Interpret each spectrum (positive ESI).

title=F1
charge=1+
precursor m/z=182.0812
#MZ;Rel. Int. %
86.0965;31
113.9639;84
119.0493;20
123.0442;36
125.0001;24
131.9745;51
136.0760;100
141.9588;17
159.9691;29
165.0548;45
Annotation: Tyrosine, NC(Cc1ccc(O)cc1)C(=O)O; C9H11NO3, [M+H]+. No standard was run. tR 55 s.

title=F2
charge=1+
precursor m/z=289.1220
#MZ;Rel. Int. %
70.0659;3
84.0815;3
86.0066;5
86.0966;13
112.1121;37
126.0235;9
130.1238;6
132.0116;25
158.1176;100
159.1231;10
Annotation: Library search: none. Tentative formulas, best first: C12H21N2O4S+ (score 0.28, explains 87%). Low-mass fragments fit 130.1238 C7H16NO+, 112.1121 C7H14N+, 86.0966 C5H12N+. tR 80 s.

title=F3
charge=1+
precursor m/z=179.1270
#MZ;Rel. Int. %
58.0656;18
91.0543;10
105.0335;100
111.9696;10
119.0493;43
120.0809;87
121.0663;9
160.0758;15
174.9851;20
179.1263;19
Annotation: C11H16NO+; most likely C11H15NO as [M+H]+. No structure assigned. The selected precursor is its M+1 isotope peak. tR 89 s.

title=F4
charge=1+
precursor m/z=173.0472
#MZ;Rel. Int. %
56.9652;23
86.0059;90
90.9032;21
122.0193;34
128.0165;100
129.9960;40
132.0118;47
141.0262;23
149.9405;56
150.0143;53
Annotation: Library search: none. Formula: undetermined. tR 92 s.

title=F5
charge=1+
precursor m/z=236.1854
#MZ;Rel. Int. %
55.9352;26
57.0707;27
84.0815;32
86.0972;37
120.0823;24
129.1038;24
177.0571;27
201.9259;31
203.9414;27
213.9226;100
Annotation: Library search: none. Formula: undetermined. Low-mass fragments fit 86.0972 C5H12N+, 57.0707 C4H9+. tR 97 s.

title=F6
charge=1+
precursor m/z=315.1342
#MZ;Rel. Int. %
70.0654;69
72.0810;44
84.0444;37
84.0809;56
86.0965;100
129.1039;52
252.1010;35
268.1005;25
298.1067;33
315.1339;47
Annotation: Ion formula probably C17H19N2O4+. tR 103 s.
Annotated peaks: 315.1339: C17H19N2O4+ precursor; 298.1067: C17H16NO4+ loss of NH3; 252.1010: C16H14NO2+ loss of CH5NO2; 86.0965: C5H12N+; 84.0809: C5H10N+; 84.0444: C4H6NO+; 72.0810: C4H10N+; 70.0654: C4H8N+

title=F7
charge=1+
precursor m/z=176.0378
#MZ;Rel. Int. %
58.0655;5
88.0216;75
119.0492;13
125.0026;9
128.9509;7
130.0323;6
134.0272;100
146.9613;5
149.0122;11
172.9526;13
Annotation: Likely CC(=O)N1CSCC1C(=O)O (C6H9NO3S, [M+H]+). tR 113 s.
Candidates for C6H9NO3S [M+H]+, with the chance of each: CC(=O)N1CSCC1C(=O)O 71%; none of these 29%
Annotated peaks: 134.0272: C4H8NO2S+ loss of C2H2O; 130.0323: C5H8NOS+ loss of CH2O2; 88.0216: C3H6NS+ loss of C3H4O3; 58.0655: C3H8N+

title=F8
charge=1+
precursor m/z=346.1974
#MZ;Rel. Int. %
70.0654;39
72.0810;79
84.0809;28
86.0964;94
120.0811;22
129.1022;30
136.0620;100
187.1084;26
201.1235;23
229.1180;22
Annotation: Ion formula probably C15H28N3O6+. tR 119 s.
Annotated peaks: 229.1180: C10H17N2O4+; 201.1235: C9H17N2O3+; 187.1084: C8H15N2O3+; 136.0620: C7H8N2O+•; 129.1022: C6H13N2O+; 120.0811: C8H10N+; 86.0964: C5H12N+; 84.0809: C5H10N+; 72.0810: C4H10N+; 70.0654: C4H8N+

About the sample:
Organism or sample type: Mus musculus
Mass spectrometer: Q-Exactive
Preparation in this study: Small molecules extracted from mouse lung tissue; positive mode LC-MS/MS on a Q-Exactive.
Sample metadata: method: positive mode LC-MS/MS, Q-Exactive; material: lung tissue; latitude and longitude as deposited: 32.84 N, 117.26 W; medium: high-fat diet; time: 6 weeks; setting: On counter; genotype: LDLR knockout; treatment: air control
Dataset: Mouse Lung Tissue Extract
Repository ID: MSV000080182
